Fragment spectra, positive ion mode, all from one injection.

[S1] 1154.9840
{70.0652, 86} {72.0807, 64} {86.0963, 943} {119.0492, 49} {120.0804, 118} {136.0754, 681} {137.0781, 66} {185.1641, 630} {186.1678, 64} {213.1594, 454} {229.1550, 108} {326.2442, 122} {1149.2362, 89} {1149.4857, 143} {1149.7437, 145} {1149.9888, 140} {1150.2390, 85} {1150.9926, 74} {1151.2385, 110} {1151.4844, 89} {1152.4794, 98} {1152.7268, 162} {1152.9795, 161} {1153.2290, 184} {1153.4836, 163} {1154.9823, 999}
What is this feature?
Low-mass fragments fit 136.0754 C8H10NO+, 120.0804 C8H10N+, 86.0963 C5H12N+, 72.0807 C4H10N+, 70.0652 C4H8N+. Commonly read as 136.0754 (tyrosine immonium), 86.0963 (leucine or isoleucine immonium), though other structures fit. Retention 501 s.

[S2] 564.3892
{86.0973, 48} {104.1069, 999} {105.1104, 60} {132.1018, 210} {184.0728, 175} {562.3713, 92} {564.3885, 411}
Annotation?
Tentative formulas, best first: C32H54NO7+ (score 0.46, explains 73%). Low-mass fragments fit 132.1018 C6H14NO2+, 104.1069 C5H14NO+. Commonly read as 104.1069 (choline), though other structures fit. Retention 822 s.

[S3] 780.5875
{98.0966, 161}(C6H12N+) {184.0728, 539} {196.0729, 999}(C6H15NO4P+) {197.0765, 57} {780.5873, 232}(C45H83NO7P+ precursor)
What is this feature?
Tentative composition C45H83NO7P+. Likely class: Glycerophospholipids. Retention 955 s.

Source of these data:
Sample origin: Orbicella faveolata
Instrument: impact II
Preparation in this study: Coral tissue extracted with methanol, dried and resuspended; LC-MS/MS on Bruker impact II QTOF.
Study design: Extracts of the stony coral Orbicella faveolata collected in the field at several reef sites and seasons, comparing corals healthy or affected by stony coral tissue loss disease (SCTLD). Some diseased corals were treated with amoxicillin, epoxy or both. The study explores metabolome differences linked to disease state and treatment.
Setting: ECA
Material: coral tissue extract
Time: Winter
Health: healthy (SCTLD absent)
Project: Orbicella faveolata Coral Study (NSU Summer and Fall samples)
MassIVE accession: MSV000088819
